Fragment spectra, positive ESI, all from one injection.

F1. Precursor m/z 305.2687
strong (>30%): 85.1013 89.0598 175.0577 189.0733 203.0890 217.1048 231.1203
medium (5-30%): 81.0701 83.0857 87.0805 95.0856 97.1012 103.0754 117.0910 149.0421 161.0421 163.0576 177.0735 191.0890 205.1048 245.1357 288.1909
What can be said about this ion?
Ion C17H37O4+, likely [M+H]+ of C17H36O4; structure open. Observed at 10.7 min.

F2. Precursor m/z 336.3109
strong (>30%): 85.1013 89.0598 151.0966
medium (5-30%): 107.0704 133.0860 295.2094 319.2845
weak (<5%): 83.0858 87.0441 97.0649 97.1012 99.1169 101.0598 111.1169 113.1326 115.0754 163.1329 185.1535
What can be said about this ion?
[M+NH4]+ of C18H38O4; probably Triethylene Glycol Monododecyl Ether, CCCCCCCCCCCCOCCOCCOCCO or a near isomer. (p = 0.72). Observed at 10.7 min.
Structure candidates for C18H38O4 [M+NH4]+, most likely first: Triethylene Glycol Monododecyl Ether, CCCCCCCCCCCCOCCOCCOCCO (72%); 2-[2-[2-(10-methylundecoxy)ethoxy]ethoxy]ethanol, CC(C)CCCCCCCCCOCCOCCOCCO (6%); 2-[2-[2-(3-methylundecoxy)ethoxy]ethoxy]ethanol, CCCCCCCCC(C)CCOCCOCCOCCO (5%); 2-[2-[2-(9-methylundecoxy)ethoxy]ethoxy]ethanol, CCC(C)CCCCCCCCOCCOCCOCCO (4%); 2-[2-[2-(5-methylundecoxy)ethoxy]ethoxy]ethanol, CCCCCCC(C)CCCCOCCOCCOCCO (3%); other (10%)
Peak formulas, by exact mass: 85.1013: C6H13+; 107.0704: C4H11O3+; 151.0966: C6H15O4+; 319.2845: C18H39O4+ loss of NH3

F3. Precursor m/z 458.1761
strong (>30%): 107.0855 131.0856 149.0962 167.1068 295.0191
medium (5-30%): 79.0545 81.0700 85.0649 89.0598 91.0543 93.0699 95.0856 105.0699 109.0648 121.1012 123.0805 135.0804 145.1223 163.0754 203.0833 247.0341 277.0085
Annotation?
Formula candidates: C31H24NO3+ 0.11. By mass alone: 167.1068 C10H15O2+, 149.0962 C10H13O+, 145.1223 C8H17O2+, 135.0804 C9H11O+, 131.0856 C10H11+, 123.0805 C8H11O+, 121.1012 C9H13+, 109.0648 C7H9O+, 107.0855 C8H11+, 105.0699 C8H9+, 95.0856 C7H11+, 93.0699 C7H9+, 91.0543 C7H7+, 89.0598 C4H9O2+, 85.0649 C5H9O+, 81.0700 C6H9+, 79.0545 C6H7+. Often a marker: 89.0598 (polyethylene glycol unit); isomers are possible. Observed at 10.6 min.

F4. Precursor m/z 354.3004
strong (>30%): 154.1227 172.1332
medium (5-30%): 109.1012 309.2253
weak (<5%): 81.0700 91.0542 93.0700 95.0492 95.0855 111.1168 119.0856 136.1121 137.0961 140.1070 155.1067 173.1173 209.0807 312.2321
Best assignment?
Tentatively 2-[1-[(dodecanoylamino)methyl]cyclohexyl]acetic acid, CCCCCCCCCCCC(=O)NCC1(CC(=O)O)CCCCC1 or a related isomer (C21H39NO3, [M+H]+). (p = 0.50). Observed at 10.7 min.
Structure candidates for C21H39NO3 [M+H]+, most likely first: 2-[1-[(dodecanoylamino)methyl]cyclohexyl]acetic acid, CCCCCCCCCCCC(=O)NCC1(CC(=O)O)CCCCC1 (50%); other (50%)
Peak formulas, by exact mass: 95.0855: C7H11+; 109.1012: C8H13+; 137.0961: C9H13O+; 154.1227: C9H16NO+; 172.1332: C9H18NO2+

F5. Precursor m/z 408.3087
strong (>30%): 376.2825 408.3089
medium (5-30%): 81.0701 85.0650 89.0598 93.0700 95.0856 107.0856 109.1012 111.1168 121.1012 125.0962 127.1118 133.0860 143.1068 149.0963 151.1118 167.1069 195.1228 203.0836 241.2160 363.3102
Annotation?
Ion formula probably C22H43NNaO4+. Another ion of the same compound would help confirm this. (p = 0.81). Observed at 10.7 min.
Peak formulas, by exact mass: 81.0701: C6H9+; 85.0650: C5H9O+; 93.0700: C7H9+; 95.0856: C7H11+; 107.0856: C8H11+; 109.1012: C8H13+; 111.1168: C8H15+; 121.1012: C9H13+; 125.0962: C8H13O+; 127.1118: C8H15O+; 143.1068: C8H15O2+; 149.0963: C10H13O+; 151.1118: C10H15O+; 167.1069: C10H15O2+; 241.2160: C15H29O2+; 376.2825: C21H39NNaO3+ loss of CH4O; 408.3089: precursor

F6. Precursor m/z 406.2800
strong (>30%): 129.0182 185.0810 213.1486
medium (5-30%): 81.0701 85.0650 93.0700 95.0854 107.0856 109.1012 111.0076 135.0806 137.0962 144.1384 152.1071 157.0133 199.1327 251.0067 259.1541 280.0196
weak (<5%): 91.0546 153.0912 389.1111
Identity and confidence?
Tentatively CCCCCCOC(=O)C(O)(CC(=O)OCCCC)CC(=O)OCCCC or a related isomer (C20H36O7, [M+NH4]+). Class: Carboxylic acids and derivatives. (p = 0.53). Observed at 10.6 min.
Structure candidates for C20H36O7 [M+NH4]+, most likely first: CCCCCCOC(=O)C(O)(CC(=O)OCCCC)CC(=O)OCCCC (25%); CCCCCCOC(=O)CC(O)(CC(=O)OCCCC)C(=O)OCCCC (in silico) (10%); other (65%)
Peak formulas, by exact mass: 81.0701: C6H9+; 85.0650: C5H9O+; 91.0546: C7H7+; 93.0700: C7H9+; 95.0854: C7H11+; 107.0856: C8H11+; 109.1012: C8H13+; 111.0076: C5H3O3+; 129.0182: C5H5O4+; 135.0806: C9H11O+; 137.0962: C9H13O+; 152.1071: C9H14NO+; 157.0133: C6H5O5+; 185.0810: C9H13O4+; 199.1327: C11H19O3+; 213.1486: C12H21O3+; 259.1541: C13H23O5+

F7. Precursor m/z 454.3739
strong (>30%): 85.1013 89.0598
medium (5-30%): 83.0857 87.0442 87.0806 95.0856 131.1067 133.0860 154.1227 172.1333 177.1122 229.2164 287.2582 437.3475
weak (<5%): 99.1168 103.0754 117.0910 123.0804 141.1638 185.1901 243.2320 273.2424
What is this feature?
Tentatively CCCCCCCCCCCOCCOCCOCCOCCOCCOCCO or a related isomer (C23H48O7, [M+NH4]+). (p = 0.51). Observed at 10.6 min.
Peak formulas, by exact mass: 83.0857: C6H11+; 85.1013: C6H13+; 87.0442: C4H7O2+; 87.0806: C5H11O+; 89.0598: C4H9O2+; 95.0856: C7H11+; 131.1067: C7H15O2+; 133.0860: C6H13O3+; 141.1638: C10H21+; 154.1227: C9H16NO+; 172.1333: C9H18NO2+; 177.1122: C8H17O4+; 185.1901: C12H25O+; 229.2164: C14H29O2+; 243.2320: C15H31O2+; 437.3475: C23H49O7+ loss of NH3

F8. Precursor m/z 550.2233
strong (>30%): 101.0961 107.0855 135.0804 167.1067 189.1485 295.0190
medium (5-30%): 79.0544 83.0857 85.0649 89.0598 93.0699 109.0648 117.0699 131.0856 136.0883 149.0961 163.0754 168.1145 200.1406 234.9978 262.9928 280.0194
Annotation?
By mass alone: 167.1067 C10H15O2+, 149.0961 C10H13O+, 135.0804 C9H11O+, 131.0856 C10H11+, 117.0699 C9H9+, 109.0648 C7H9O+, 107.0855 C8H11+, 101.0961 C6H13O+, 93.0699 C7H9+, 89.0598 C4H9O2+, 85.0649 C5H9O+, 83.0857 C6H11+, 79.0544 C6H7+. Often a marker: 89.0598 (polyethylene glycol unit); isomers are possible. Observed at 10.7 min.

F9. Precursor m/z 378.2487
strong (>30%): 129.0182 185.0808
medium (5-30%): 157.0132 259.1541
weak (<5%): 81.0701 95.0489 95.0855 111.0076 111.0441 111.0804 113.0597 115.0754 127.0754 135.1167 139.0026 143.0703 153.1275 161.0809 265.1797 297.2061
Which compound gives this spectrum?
[M+NH4]+ of C18H32O7; best candidate, uncertain: Tributyl citrate, CCCCOC(=O)CC(O)(CC(=O)OCCCC)C(=O)OCCCC. (p = 0.60). Observed at 10.6 min.
Structure candidates for C18H32O7 [M+NH4]+, most likely first: Tributyl citrate, CCCCOC(=O)CC(O)(CC(=O)OCCCC)C(=O)OCCCC (60%); tris(2-methylpropyl) 2-hydroxypropane-1,2,3-tricarboxylate, CC(C)COC(=O)CC(O)(CC(=O)OCC(C)C)C(=O)OCC(C)C (10%); CCCCOC(=O)CC(O)(CC(=O)OCC(C)C)C(=O)OCC(C)C (4%); other (26%)
Peak formulas, by exact mass: 111.0076: C5H3O3+; 129.0182: C5H5O4+; 157.0132: C6H5O5+; 185.0808: C9H13O4+; 259.1541: C13H23O5+; 297.2061: C17H29O4+ loss of CH7NO3

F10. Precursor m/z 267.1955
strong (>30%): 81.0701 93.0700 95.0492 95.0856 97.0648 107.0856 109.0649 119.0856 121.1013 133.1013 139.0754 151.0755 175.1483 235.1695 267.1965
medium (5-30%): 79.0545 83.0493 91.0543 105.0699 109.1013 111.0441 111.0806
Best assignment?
The ion is C16H27O3+. A better scan would help confirm this. (p = 0.96). Observed at 10.7 min.
Peak formulas, by exact mass: 79.0545: C6H7+; 81.0701: C6H9+; 83.0493: C5H7O+; 91.0543: C7H7+; 93.0700: C7H9+; 95.0492: C6H7O+; 95.0856: C7H11+; 97.0648: C6H9O+; 105.0699: C8H9+; 107.0856: C8H11+; 109.0649: C7H9O+; 109.1013: C8H13+; 111.0441: C6H7O2+; 111.0806: C7H11O+; 119.0856: C9H11+; 121.1013: C9H13+; 133.1013: C10H13+; 139.0754: C8H11O2+; 151.0755: C9H11O2+; 175.1483: C13H19+ loss of C3H8O3; 235.1695: C15H23O2+ loss of CH4O; 267.1965: precursor

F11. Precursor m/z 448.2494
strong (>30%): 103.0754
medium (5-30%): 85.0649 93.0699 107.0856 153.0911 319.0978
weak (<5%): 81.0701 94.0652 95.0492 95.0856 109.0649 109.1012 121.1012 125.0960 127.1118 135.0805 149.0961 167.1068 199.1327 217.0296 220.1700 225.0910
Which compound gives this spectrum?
Formula candidates: C28H34NO4+ 0.13. By mass alone: 153.0911 C9H13O2+, 107.0856 C8H11+, 103.0754 C5H11O2+, 93.0699 C7H9+, 85.0649 C5H9O+. Observed at 10.7 min.

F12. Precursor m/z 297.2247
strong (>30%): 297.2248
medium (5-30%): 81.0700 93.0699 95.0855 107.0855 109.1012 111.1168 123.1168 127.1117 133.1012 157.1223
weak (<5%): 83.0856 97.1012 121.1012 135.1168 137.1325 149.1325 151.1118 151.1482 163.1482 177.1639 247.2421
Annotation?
Ion formula probably C18H33OS+. (p = 0.64). Observed at 10.8 min.
Peak formulas, by exact mass: 81.0700: C6H9+; 83.0856: C6H11+; 93.0699: C7H9+; 95.0855: C7H11+; 97.1012: C7H13+; 107.0855: C8H11+; 109.1012: C8H13+; 111.1168: C8H15+; 121.1012: C9H13+; 123.1168: C9H15+; 127.1117: C8H15O+; 133.1012: C10H13+; 135.1168: C10H15+; 137.1325: C10H17+; 149.1325: C11H17+; 151.1118: C10H15O+; 151.1482: C11H19+; 163.1482: C12H19+; 177.1639: C13H21+; 247.2421: C18H31+ loss of H2OS; 297.2248: precursor

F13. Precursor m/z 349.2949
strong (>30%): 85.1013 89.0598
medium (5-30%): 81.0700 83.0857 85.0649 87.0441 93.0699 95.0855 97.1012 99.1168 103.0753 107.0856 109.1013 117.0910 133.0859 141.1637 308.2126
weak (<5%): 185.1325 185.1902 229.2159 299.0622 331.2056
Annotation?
Ion C19H41O5+, likely [M+H]+ of C19H40O5; structure open. (p = 0.96). Observed at 10.7 min.
Structure candidates for C19H40O5 [M+H]+, most likely first: CCCCCCCCCCOCCOCCOCCOCC(C)O (in silico) (8%); CCCCCCCCCCOCC(C)OCCOCCOCCO (in silico) (3%); CCCCCCCCCCOCCOCCOCCOCCCO (in silico) (3%); other (86%)
Peak formulas, by exact mass: 81.0700: C6H9+; 83.0857: C6H11+; 85.0649: C5H9O+; 85.1013: C6H13+; 87.0441: C4H7O2+; 93.0699: C7H9+; 95.0855: C7H11+; 97.1012: C7H13+; 99.1168: C7H15+; 103.0753: C5H11O2+; 107.0856: C8H11+; 109.1013: C8H13+; 117.0910: C6H13O2+; 141.1637: C10H21+; 185.1902: C12H25O+; 229.2159: C14H29O2+

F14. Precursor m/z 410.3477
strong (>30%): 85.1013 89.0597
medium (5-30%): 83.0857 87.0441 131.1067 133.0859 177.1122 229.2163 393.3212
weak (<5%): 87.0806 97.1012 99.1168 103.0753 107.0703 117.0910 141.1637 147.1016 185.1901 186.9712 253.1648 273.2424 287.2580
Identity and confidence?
Tentatively 2-[2-[2-[2-(2-undecoxyethoxy)ethoxy]ethoxy]ethoxy]ethanol, CCCCCCCCCCCOCCOCCOCCOCCOCCO or a related isomer (C21H44O6, [M+NH4]+). (p = 0.51). Observed at 10.6 min.
Peak formulas, by exact mass: 83.0857: C6H11+; 85.1013: C6H13+; 87.0441: C4H7O2+; 131.1067: C7H15O2+; 147.1016: C7H15O3+; 393.3212: C21H45O6+ loss of NH3

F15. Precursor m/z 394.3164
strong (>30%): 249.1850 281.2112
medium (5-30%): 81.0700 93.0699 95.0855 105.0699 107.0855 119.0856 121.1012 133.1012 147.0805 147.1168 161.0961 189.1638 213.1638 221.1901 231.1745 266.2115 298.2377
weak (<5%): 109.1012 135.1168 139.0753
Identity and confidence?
The ion is C20H44NO6+. A better scan would help confirm this. Some main peaks are unassigned, so the spectrum may be mixed. Observed at 10.8 min.

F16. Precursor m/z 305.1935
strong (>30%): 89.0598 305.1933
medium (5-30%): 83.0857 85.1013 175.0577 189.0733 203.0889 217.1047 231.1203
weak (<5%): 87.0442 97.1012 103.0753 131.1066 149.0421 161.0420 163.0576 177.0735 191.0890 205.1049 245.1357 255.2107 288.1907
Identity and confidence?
By mass alone: 103.0753 C5H11O2+, 97.1012 C7H13+, 89.0598 C4H9O2+, 87.0442 C4H7O2+, 85.1013 C6H13+, 83.0857 C6H11+. Often a marker: 89.0598 (polyethylene glycol unit); isomers are possible. Observed at 10.7 min.

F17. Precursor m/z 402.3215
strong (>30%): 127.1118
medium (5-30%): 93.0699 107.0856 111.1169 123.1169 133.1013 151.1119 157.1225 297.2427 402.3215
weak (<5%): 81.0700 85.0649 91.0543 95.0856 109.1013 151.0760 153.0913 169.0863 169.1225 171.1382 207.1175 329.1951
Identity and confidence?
The ion is C22H44NO5+. A better scan would help confirm this. (p = 0.94). Observed at 10.8 min.
Peak formulas, by exact mass: 93.0699: C7H9+; 107.0856: C8H11+; 109.1013: C8H13+; 111.1169: C8H15+; 123.1169: C9H15+; 127.1118: C8H15O+; 133.1013: C10H13+; 151.1119: C10H15O+; 157.1225: C9H17O2+; 297.2427: C18H33O3+; 402.3215: precursor

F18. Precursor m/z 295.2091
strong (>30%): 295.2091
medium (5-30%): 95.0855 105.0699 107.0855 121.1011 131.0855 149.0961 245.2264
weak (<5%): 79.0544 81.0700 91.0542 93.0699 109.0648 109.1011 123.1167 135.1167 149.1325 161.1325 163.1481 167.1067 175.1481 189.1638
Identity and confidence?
Ion formula probably C18H29O3+. What was isolated is the M+2 isotope of that ion. (p = 0.54). Observed at 10.7 min.

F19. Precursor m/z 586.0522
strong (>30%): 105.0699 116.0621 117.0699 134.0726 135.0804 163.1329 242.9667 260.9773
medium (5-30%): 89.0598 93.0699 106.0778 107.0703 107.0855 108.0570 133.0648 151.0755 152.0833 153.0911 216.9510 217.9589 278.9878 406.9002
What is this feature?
By mass alone: 163.1329 C8H19O3+, 153.0911 C9H13O2+, 151.0755 C9H11O2+, 135.0804 C9H11O+, 117.0699 C9H9+, 107.0855 C8H11+, 107.0703 C4H11O3+, 105.0699 C8H9+, 93.0699 C7H9+, 89.0598 C4H9O2+. Observed at 10.8 min.

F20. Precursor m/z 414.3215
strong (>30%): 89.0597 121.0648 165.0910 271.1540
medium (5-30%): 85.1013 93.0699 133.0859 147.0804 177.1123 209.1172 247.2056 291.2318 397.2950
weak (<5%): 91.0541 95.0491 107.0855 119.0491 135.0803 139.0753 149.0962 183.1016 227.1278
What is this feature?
Ion C23H44NO5+, likely [M+NH4]+ of C23H40O5; structure open. (p = 1.00). Observed at 10.8 min.
Structure candidates for C23H40O5 [M+NH4]+, most likely first: CCCCCCC(C)(C)c1ccc(OCCOCCOCCOCCO)cc1 (30%); other (70%)
Peak formulas, by exact mass: 85.1013: C6H13+; 93.0699: C7H9+; 121.0648: C8H9O+; 147.0804: C10H11O+; 165.0910: C10H13O2+; 183.1016: C10H15O3+; 209.1172: C12H17O3+; 271.1540: C14H23O5+; 397.2950: C23H41O5+ loss of NH3

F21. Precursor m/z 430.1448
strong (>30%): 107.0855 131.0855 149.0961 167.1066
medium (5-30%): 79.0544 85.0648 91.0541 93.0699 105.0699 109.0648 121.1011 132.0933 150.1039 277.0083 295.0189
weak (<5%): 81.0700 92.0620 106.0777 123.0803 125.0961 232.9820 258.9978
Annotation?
Formula candidates: C26H21FNO4+ 0.23; C29H20NO3+ 0.21. By mass alone: 149.0961 C10H13O+, 131.0855 C10H11+, 121.1011 C9H13+, 109.0648 C7H9O+, 107.0855 C8H11+, 105.0699 C8H9+, 93.0699 C7H9+, 91.0541 C7H7+, 85.0648 C5H9O+, 79.0544 C6H7+. Observed at 10.6 min.

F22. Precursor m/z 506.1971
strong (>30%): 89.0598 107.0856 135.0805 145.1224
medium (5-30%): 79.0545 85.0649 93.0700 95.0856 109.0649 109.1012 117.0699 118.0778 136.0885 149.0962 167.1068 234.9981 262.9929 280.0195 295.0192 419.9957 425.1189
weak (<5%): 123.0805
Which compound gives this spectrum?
By mass alone: 167.1068 C10H15O2+, 149.0962 C10H13O+, 145.1224 C8H17O2+, 135.0805 C9H11O+, 117.0699 C9H9+, 109.1012 C8H13+, 109.0649 C7H9O+, 107.0856 C8H11+, 95.0856 C7H11+, 93.0700 C7H9+, 89.0598 C4H9O2+, 85.0649 C5H9O+, 79.0545 C6H7+. Often a marker: 89.0598 (polyethylene glycol unit); isomers are possible. Observed at 10.6 min.

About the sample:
Source given for the study: environmental samples
Mass spectrometer: Q Exactive
Study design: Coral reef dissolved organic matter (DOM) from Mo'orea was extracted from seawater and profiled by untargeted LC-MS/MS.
Material: seawater DOM (PPL extract)
Setting: coral reef, Mo'orea
Method: Q Exactive LC-MS/MS, PPL extract
Dataset: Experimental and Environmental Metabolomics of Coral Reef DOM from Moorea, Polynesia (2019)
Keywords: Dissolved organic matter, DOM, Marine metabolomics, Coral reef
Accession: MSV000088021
